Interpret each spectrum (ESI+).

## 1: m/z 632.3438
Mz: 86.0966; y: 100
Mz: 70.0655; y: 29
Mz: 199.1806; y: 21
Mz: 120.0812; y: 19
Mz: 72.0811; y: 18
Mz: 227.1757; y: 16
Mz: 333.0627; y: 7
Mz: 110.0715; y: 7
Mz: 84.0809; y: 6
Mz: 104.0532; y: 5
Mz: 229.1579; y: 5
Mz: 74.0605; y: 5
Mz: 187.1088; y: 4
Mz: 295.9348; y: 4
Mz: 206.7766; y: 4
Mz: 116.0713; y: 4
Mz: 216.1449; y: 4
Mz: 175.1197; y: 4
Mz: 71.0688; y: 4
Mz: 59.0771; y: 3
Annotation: Best ion formula, uncertain: C35H46N5O6+. Retention 213 s.
Peak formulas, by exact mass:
70.0655 C4H8N+
72.0811 C4H10N+
74.0605 C3H8NO+
84.0809 C5H10N+
86.0966 C5H12N+
110.0715 C5H8N3+
120.0812 C8H10N+
187.1088 C8H15N2O3+
199.1806 C11H23N2O+
227.1757 C12H23N2O2+
229.1579 C16H21O+
333.0627 C17H9N4O4+

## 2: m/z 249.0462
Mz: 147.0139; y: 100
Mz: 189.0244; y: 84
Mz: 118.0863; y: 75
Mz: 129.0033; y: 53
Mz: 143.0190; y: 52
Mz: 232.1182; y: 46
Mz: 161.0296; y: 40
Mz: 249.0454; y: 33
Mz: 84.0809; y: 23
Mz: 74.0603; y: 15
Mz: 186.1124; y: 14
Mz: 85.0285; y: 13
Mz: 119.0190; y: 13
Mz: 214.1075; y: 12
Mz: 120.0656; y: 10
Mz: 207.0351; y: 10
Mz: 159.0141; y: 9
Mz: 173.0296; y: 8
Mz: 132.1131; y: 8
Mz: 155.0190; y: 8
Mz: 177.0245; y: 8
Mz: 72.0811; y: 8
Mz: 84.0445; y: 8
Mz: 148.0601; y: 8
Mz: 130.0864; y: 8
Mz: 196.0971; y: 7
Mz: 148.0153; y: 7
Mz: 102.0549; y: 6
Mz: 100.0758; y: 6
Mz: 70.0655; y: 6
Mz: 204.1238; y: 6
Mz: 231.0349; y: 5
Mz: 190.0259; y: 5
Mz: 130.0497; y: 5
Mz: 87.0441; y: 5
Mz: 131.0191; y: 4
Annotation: Precursor loses C2H4O2 to 189.0244. By mass alone: 130.0497 C5H8NO3+, 102.0549 C4H8NO2+. Retention 18 s.

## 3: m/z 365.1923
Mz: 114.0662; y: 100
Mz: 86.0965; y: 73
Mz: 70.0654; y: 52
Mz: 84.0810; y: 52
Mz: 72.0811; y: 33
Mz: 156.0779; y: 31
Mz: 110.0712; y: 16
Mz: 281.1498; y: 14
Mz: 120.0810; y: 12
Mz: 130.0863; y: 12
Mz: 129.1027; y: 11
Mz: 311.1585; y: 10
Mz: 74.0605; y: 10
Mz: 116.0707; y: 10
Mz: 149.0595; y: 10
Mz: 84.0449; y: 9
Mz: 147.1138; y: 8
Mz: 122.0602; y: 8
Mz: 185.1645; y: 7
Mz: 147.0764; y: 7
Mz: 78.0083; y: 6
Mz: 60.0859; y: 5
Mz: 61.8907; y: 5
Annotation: By mass alone: 147.0764 C5H11N2O3+, 130.0863 C6H12NO2+, 129.1027 C6H13N2O+, 122.0602 C7H8NO+, 120.0810 C8H10N+, 116.0707 C5H10NO2+, 114.0662 C4H8N3O+, 110.0712 C5H8N3+, 86.0965 C5H12N+, 84.0810 C5H10N+, 84.0449 C4H6NO+, 74.0605 C3H8NO+, 72.0811 C4H10N+, 70.0654 C4H8N+. Commonly read as 110.0712 (histidine immonium), 86.0965 (leucine or isoleucine immonium), 84.0810 (lysine or pipecolate immonium), though other structures fit. Retention 40 s.

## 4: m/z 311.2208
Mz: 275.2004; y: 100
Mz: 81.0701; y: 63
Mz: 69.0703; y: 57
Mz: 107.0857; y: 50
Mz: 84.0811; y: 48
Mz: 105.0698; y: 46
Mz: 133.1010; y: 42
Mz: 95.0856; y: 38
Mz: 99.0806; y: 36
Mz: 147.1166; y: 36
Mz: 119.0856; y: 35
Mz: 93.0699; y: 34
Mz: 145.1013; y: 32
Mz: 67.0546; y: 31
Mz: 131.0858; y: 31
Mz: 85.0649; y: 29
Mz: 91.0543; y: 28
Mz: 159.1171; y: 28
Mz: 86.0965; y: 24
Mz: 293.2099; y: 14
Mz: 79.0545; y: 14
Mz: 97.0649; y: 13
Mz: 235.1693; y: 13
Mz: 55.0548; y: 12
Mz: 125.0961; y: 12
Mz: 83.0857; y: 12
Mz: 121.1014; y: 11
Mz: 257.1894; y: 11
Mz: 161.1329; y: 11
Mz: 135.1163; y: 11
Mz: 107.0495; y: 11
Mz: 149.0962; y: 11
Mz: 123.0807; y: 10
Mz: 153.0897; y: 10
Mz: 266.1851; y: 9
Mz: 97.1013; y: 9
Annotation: Precursor loses H2O to 293.2099, 2 H2O to 275.2004, 3 H2O to 257.1894. By mass alone: 161.1329 C12H17+, 149.0962 C10H13O+, 147.1166 C11H15+, 135.1163 C10H15+, 133.1010 C10H13+, 125.0961 C8H13O+, 123.0807 C8H11O+, 121.1014 C9H13+, 119.0856 C9H11+, 107.0857 C8H11+, 107.0495 C7H7O+, 105.0698 C8H9+, 99.0806 C6H11O+, 97.1013 C7H13+, 97.0649 C6H9O+, 95.0856 C7H11+, 93.0699 C7H9+, 91.0543 C7H7+, 86.0965 C5H12N+, 85.0649 C5H9O+, 84.0811 C5H10N+, 83.0857 C6H11+, 81.0701 C6H9+, 79.0545 C6H7+, 69.0703 C5H9+, 67.0546 C5H7+, 55.0548 C4H7+. Commonly read as 91.0543 (benzyl or tropylium), 86.0965 (leucine or isoleucine immonium), 84.0811 (lysine or pipecolate immonium), though other structures fit. Retention 201 s.

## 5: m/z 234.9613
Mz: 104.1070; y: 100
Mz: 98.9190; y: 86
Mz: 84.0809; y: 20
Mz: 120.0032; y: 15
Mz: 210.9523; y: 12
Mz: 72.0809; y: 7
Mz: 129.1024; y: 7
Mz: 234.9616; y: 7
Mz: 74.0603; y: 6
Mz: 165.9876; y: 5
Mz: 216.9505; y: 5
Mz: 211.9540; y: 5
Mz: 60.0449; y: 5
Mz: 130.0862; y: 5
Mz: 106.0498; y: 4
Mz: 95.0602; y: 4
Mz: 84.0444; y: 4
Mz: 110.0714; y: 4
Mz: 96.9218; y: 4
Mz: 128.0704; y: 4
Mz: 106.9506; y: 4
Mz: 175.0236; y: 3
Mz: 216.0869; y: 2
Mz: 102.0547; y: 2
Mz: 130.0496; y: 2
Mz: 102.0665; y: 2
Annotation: Unknown. Retention 14 s.

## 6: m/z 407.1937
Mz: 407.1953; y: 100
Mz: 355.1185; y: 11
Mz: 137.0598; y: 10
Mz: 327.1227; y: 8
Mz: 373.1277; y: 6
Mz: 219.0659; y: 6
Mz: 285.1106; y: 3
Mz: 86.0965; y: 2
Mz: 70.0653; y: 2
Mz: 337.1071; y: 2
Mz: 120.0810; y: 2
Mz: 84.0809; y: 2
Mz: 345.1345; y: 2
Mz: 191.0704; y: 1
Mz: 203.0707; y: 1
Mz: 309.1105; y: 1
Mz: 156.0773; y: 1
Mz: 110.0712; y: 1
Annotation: C22H28N2NaO4+; most likely C22H28N2O4 as [M+Na]+. No structure assigned. This ion alone may not settle the call. Retention 208 s.
Peak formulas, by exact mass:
70.0653 C4H8N+
84.0809 C5H10N+
86.0965 C5H12N+
120.0810 C8H10N+
137.0598 C8H9O2+
191.0704 C11H11O3+
203.0707 C12H11O3+
219.0659 C12H11O4+
285.1106 C15H18NaO4+
309.1105 C17H18NaO4+ loss of C5H10N2
407.1953 C22H28N2NaO4+ precursor

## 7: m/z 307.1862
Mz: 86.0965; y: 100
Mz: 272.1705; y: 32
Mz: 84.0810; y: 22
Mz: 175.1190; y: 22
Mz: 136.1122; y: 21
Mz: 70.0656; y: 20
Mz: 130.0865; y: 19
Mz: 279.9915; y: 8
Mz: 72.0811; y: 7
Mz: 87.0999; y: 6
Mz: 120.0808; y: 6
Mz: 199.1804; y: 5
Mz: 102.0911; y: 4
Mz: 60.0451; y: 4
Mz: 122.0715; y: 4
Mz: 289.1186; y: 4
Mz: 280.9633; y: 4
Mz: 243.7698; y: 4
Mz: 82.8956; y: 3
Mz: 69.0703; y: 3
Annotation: By mass alone: 130.0865 C6H12NO2+, 86.0965 C5H12N+, 84.0810 C5H10N+, 72.0811 C4H10N+, 70.0656 C4H8N+. Commonly read as 86.0965 (leucine or isoleucine immonium), 84.0810 (lysine or pipecolate immonium), 70.0656 (proline immonium), though other structures fit. Retention 82 s.

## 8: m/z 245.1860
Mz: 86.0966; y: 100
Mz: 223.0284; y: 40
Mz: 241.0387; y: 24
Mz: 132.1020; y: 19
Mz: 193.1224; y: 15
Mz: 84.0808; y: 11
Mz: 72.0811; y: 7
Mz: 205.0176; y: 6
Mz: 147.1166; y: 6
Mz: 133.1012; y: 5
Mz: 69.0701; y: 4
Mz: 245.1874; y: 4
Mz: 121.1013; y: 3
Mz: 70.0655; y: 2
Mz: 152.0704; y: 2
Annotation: Tentatively H-Leu-Ile-OH, CCC(C)C(NC(=O)C(N)CC(C)C)C(=O)O or a related isomer (C12H24N2O3, [M+H]+). Likely class: Carboxylic acids and derivatives. Retention 156 s.
Peak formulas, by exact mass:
69.0701 C5H9+
72.0811 C4H10N+
84.0808 C5H10N+
86.0966 C5H12N+
132.1020 C6H14NO2+
133.1012 C10H13+
147.1166 C11H15+ loss of CH10N2O3
245.1874 C12H25N2O3+ precursor

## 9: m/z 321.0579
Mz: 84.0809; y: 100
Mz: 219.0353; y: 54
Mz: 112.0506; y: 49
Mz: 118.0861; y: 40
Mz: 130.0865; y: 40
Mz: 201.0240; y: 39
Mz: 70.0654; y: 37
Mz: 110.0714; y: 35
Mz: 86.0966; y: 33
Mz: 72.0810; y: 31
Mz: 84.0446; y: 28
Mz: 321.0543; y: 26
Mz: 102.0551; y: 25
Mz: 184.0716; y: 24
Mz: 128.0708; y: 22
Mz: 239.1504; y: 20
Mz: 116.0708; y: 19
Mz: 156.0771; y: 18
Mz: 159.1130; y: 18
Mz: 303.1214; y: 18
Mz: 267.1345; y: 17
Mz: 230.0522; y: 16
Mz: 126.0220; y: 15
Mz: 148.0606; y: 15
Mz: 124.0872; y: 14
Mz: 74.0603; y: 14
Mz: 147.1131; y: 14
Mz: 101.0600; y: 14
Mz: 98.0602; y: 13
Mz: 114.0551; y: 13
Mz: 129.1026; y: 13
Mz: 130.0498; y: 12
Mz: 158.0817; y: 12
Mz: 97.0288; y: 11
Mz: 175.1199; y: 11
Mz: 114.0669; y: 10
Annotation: By mass alone: 130.0865 C6H12NO2+, 130.0498 C5H8NO3+, 129.1026 C6H13N2O+, 128.0708 C6H10NO2+, 118.0861 C5H12NO2+, 116.0708 C5H10NO2+, 114.0551 C5H8NO2+, 112.0506 C4H6N3O+, 110.0714 C5H8N3+, 102.0551 C4H8NO2+, 101.0600 C5H9O2+, 98.0602 C5H8NO+, 97.0288 C5H5O2+, 86.0966 C5H12N+, 84.0809 C5H10N+, 84.0446 C4H6NO+, 74.0603 C3H8NO+, 72.0810 C4H10N+, 70.0654 C4H8N+. Commonly read as 110.0714 (histidine immonium), 84.0809 (lysine or pipecolate immonium), 84.0446 (glutamate or glutamine fragment), though other structures fit. Retention 19 s.

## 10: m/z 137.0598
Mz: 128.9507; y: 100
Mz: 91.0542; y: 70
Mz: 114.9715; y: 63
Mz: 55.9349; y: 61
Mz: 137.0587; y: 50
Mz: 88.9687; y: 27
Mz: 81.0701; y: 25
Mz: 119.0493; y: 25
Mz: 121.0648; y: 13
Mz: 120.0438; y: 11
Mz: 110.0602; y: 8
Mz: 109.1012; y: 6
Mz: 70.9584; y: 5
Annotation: Composition C8H9O2+; not identified further. This scan alone may not settle the call. Retention 116 s.

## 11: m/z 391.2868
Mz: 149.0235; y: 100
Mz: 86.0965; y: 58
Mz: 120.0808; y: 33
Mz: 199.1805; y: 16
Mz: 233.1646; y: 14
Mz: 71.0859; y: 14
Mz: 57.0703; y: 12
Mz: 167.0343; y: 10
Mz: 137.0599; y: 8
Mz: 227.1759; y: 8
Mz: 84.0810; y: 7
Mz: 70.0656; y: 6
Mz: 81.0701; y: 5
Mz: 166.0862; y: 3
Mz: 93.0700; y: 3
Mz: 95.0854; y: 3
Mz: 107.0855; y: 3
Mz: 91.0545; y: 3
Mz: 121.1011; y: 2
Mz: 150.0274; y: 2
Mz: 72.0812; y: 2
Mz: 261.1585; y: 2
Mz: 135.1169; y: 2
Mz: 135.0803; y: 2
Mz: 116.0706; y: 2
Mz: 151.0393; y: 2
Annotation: By mass alone: 120.0808 C8H10N+, 86.0965 C5H12N+, 84.0810 C5H10N+, 81.0701 C6H9+, 71.0859 C5H11+, 70.0656 C4H8N+, 57.0703 C4H9+. Commonly read as 120.0808 (phenylalanine immonium), 86.0965 (leucine or isoleucine immonium), though other structures fit. Retention 207 s.

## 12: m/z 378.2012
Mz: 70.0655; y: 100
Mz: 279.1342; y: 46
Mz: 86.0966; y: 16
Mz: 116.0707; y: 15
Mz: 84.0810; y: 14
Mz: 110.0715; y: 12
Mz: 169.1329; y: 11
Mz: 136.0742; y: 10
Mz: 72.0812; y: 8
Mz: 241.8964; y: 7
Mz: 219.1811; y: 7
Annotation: Tentatively Val-Pro-Tyr, CC(C)C(N)C(=O)N1CCCC1C(=O)NC(Cc1ccc(O)cc1)C(=O)O or a related isomer (C19H27N3O5, [M+H]+). This scan alone may not settle the call. Retention 107 s.
Peak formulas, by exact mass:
70.0655 C4H8N+
72.0812 C4H10N+
84.0810 C5H10N+
86.0966 C5H12N+
110.0715 C5H8N3+
116.0707 C5H10NO2+
169.1329 C9H17N2O+
279.1342 C14H19N2O4+ loss of C5H9NO
Possible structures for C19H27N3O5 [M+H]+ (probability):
0.50 Val-Pro-Tyr, CC(C)C(N)C(=O)N1CCCC1C(=O)NC(Cc1ccc(O)cc1)C(=O)O
0.50 not listed

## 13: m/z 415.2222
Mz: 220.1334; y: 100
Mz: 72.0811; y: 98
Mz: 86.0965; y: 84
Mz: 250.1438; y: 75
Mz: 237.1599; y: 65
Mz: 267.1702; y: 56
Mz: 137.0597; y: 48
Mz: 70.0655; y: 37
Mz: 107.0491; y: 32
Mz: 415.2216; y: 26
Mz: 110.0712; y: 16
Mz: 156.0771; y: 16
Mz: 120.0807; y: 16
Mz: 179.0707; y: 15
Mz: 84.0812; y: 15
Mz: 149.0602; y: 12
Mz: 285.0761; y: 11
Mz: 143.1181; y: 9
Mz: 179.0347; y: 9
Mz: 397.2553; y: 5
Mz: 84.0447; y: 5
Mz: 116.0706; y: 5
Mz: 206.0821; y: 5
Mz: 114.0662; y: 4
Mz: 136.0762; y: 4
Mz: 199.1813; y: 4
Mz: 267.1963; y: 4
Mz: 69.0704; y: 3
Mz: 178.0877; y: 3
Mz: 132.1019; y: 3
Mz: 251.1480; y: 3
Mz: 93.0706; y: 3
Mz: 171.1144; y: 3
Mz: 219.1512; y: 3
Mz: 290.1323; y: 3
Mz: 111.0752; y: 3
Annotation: C23H31N2O5+; most likely C23H30N2O5 as [M+H]+. No structure assigned. Retention 196 s.
Peak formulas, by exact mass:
70.0655 C4H8N+
72.0811 C4H10N+
84.0447 C4H6NO+
84.0812 C5H10N+
86.0965 C5H12N+
107.0491 C7H7O+
116.0706 C5H10NO2+
120.0807 C8H10N+
137.0597 C8H9O2+
143.1181 C7H15N2O+
149.0602 C9H9O2+
179.0347 C9H7O4+
179.0707 C10H11O3+
206.0821 C11H12NO3+
220.1334 C13H18NO2+
237.1599 C13H21N2O2+
250.1438 C14H20NO3+
267.1702 C14H23N2O3+
285.0761 C16H13O5+
415.2216 C23H31N2O5+ precursor
Possible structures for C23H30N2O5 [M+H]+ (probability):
0.21 COc1cc(CCC(=O)NCCCCNC(=O)CCc2ccc(O)cc2)ccc1O (in silico)
0.79 not listed

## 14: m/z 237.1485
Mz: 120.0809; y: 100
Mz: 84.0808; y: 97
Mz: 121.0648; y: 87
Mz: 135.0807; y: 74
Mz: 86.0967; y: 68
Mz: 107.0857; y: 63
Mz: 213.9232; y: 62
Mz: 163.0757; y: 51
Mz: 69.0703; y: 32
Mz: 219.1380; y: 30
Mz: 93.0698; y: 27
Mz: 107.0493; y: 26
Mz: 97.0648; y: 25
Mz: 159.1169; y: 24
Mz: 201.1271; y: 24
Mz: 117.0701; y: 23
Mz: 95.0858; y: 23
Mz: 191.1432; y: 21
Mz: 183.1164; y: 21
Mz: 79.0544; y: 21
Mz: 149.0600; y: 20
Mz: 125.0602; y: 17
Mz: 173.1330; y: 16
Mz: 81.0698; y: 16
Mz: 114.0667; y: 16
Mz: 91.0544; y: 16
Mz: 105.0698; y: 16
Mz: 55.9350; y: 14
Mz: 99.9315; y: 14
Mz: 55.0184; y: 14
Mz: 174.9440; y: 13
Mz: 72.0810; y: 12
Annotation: Precursor loses H2O to 219.1380, 2 H2O to 201.1271, CH2O2 to 191.1432, 3 H2O to 183.1164. By mass alone: 173.1330 C13H17+, 159.1169 C12H15+, 135.0807 C9H11O+, 125.0602 C7H9O2+, 121.0648 C8H9O+, 117.0701 C9H9+, 107.0857 C8H11+, 107.0493 C7H7O+, 105.0698 C8H9+, 97.0648 C6H9O+, 95.0858 C7H11+, 93.0698 C7H9+, 91.0544 C7H7+, 86.0967 C5H12N+, 84.0808 C5H10N+, 81.0698 C6H9+, 79.0544 C6H7+, 72.0810 C4H10N+, 69.0703 C5H9+, 55.0184 C3H3O+. Commonly read as 91.0544 (benzyl or tropylium), 86.0967 (leucine or isoleucine immonium), 84.0808 (lysine or pipecolate immonium), though other structures fit. Retention 135 s.

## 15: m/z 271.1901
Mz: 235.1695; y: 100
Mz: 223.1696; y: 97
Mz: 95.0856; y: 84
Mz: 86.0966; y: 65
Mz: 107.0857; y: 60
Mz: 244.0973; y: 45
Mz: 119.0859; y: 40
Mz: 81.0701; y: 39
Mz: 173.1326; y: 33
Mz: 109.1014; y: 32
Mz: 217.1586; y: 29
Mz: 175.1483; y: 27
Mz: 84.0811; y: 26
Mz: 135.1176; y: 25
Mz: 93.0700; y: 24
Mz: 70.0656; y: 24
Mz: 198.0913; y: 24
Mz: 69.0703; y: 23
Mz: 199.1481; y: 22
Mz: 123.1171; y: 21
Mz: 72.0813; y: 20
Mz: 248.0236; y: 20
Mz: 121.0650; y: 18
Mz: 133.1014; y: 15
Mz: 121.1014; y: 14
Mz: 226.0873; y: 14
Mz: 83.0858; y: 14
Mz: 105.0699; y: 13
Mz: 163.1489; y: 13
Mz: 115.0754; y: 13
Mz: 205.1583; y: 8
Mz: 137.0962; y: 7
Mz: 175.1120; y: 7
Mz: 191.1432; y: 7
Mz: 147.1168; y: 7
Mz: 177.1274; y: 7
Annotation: Precursor loses 2 H2O to 235.1695, 3 H2O to 217.1586. By mass alone: 163.1489 C12H19+, 137.0962 C9H13O+, 135.1176 C10H15+, 123.1171 C9H15+, 121.1014 C9H13+, 115.0754 C6H11O2+, 109.1014 C8H13+, 107.0857 C8H11+, 95.0856 C7H11+, 93.0700 C7H9+, 86.0966 C5H12N+, 84.0811 C5H10N+, 83.0858 C6H11+, 81.0701 C6H9+, 72.0813 C4H10N+, 70.0656 C4H8N+, 69.0703 C5H9+. Commonly read as 86.0966 (leucine or isoleucine immonium), 84.0811 (lysine or pipecolate immonium), 70.0656 (proline immonium), though other structures fit. Retention 155 s.

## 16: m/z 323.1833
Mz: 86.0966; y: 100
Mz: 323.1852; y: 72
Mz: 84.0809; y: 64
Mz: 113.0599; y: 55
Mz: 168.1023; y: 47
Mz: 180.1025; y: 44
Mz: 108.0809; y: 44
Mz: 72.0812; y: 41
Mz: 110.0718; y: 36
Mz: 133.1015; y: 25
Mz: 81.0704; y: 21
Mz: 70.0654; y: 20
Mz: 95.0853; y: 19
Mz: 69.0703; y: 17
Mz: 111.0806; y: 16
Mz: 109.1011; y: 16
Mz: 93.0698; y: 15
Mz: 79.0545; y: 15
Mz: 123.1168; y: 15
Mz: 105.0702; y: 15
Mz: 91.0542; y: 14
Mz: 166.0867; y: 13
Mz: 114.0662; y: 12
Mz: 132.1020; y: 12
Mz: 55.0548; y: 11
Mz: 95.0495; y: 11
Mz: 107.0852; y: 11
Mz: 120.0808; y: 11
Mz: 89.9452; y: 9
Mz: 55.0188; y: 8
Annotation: By mass alone: 133.1015 C10H13+, 132.1020 C6H14NO2+, 123.1168 C9H15+, 120.0808 C8H10N+, 113.0599 C6H9O2+, 111.0806 C7H11O+, 109.1011 C8H13+, 108.0809 C7H10N+, 107.0852 C8H11+, 105.0702 C8H9+, 95.0853 C7H11+, 95.0495 C6H7O+, 93.0698 C7H9+, 91.0542 C7H7+, 86.0966 C5H12N+, 84.0809 C5H10N+, 81.0704 C6H9+, 79.0545 C6H7+, 72.0812 C4H10N+, 70.0654 C4H8N+, 69.0703 C5H9+, 55.0548 C4H7+. Commonly read as 86.0966 (leucine or isoleucine immonium), 84.0809 (lysine or pipecolate immonium), 70.0654 (proline immonium), though other structures fit. Retention 199 s.
